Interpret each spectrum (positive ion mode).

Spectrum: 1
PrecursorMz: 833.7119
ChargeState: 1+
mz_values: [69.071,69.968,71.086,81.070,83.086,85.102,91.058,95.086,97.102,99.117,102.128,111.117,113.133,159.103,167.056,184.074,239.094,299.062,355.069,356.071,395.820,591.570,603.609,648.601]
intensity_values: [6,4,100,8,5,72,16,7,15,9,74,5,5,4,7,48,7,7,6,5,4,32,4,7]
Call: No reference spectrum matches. No formula scored well. Low-mass fragments fit 111.117 C8H15+, 102.128 C6H16N+, 99.117 C7H15+, 97.102 C7H13+, 95.086 C7H11+, 85.102 C6H13+, 83.086 C6H11+, 81.070 C6H9+, 71.086 C5H11+, 69.071 C5H9+. Retention 23.4 min. CE 30.

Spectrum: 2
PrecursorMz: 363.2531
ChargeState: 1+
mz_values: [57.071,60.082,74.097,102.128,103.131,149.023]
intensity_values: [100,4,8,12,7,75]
ann: ["C4H9+",null,null,null,null,"C8H5O3+"]
Call: Tentative composition C22H35O4+. This spectrum alone may not be enough to confirm it. (p = 0.73). Retention 23.7 min. CE 30.
Possible structures for C22H34O4 [M+H]+ (probability): Diisoheptyl phthalate, CC(C)CCCCOC(=O)c1ccccc1C(=O)OCCCCC(C)C: 0.18 | Diheptyl phthalate, CCCCCCCOC(=O)c1ccccc1C(=O)OCCCCCCC: 0.10 | other: 0.72

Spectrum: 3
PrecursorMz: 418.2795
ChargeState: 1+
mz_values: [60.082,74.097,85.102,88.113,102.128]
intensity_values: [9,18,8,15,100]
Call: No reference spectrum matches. Tentative formulas, best first: C21H40NO7+ (85% of fragment height). Under C21H40NO7+: main product ions: 102.128 C6H16N+, 88.113 C5H14N+, 85.102 C6H13+, 74.097 C4H12N+, 60.082 C3H10N+. Retention 23.7 min. CE 30.

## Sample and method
Source: Homo sapiens
MS platform: Thermo Q Exactive Orbitrap
Run details: strain: MiaPaCa-2; extract: methanol/MTBE/water lipid extraction (upper MTBE phase); material: pancreatic cancer cells; chromatography: Reversed phase; Cadenza CD-C18 HPLC column (3.0 μm) 2.0 mm i.d. x 150 mm length (Imtakt, CD025)
Study: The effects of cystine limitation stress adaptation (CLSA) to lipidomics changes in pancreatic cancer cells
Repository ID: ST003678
